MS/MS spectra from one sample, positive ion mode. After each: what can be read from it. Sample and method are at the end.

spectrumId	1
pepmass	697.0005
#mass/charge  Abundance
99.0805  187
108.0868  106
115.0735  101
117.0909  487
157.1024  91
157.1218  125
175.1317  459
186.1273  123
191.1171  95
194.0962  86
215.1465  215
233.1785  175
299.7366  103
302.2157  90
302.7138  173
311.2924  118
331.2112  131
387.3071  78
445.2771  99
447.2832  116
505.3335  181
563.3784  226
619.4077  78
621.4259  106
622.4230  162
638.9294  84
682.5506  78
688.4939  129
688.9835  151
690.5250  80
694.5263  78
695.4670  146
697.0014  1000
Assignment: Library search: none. No formula scored well. By mass alone: 117.0909 C6H13O2+, 99.0805 C6H11O+. Eluted at 483 s.

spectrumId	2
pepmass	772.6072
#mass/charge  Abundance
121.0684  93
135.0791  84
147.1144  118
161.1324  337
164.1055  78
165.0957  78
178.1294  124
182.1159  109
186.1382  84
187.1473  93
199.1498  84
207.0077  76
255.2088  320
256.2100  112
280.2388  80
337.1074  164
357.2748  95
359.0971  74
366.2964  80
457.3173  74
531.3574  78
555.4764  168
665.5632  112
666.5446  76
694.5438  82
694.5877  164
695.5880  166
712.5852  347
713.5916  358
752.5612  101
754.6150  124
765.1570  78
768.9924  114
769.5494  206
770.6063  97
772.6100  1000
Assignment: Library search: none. No formula scored well. Neutral losses: C2H4O2 to 712.5852. By mass alone: 161.1324 C12H17+. Eluted at 484 s.

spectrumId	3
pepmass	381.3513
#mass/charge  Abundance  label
81.0689  52  C6H9+
82.0732  16
83.0840  25
85.1007  25  C6H13+
93.0685  14
95.0845  36  C7H11+
97.1010  33  C7H13+
105.0690  33  C8H9+
107.0861  49  C8H11+
109.0995  26
111.1156  21  C8H15+
117.0706  20
119.0851  21  C9H11+
123.1174  21  C9H15+
125.1309  18
133.1008  98  C10H13+
137.1318  37  C10H17+
143.0866  16
145.1003  177  C11H13+
146.1047  24
147.1171  73  C11H15+
157.1014  27  C12H13+
159.1170  164  C12H15+
160.1207  24
161.1319  28  C12H17+
163.1485  15  C12H19+
173.1340  53
187.1452  24
199.1471  26  C15H19+ loss of C13H26
201.1606  17
213.1639  30  C16H21+ loss of C12H24
241.1948  24  C18H25+ loss of C10H20
255.2103  34  C19H27+ loss of C9H18
261.2575  34  C19H33+ loss of C9H12
275.2750  24
381.3513  1000  C28H45+ (precursor)
Assignment: C28H45+; most likely C28H48O2 as [M+H-2H2O]+. No structure assigned. Likely class: Steroids and steroid derivatives. Confidence 0.80. Eluted at 486 s.
Chance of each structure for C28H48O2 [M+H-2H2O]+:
- CC(C)C(C)CCC(C)C1CCC2C3C(O)C=C4CC(O)CCC4(C)C3CCC12C, p=0.10
- other, p=0.90

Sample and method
Source: Homo sapiens
Acquired on: maXis
Sample metadata: material: feces
Dataset: Danone fermentation study
Tags: fecal, fermentation, fermented foods
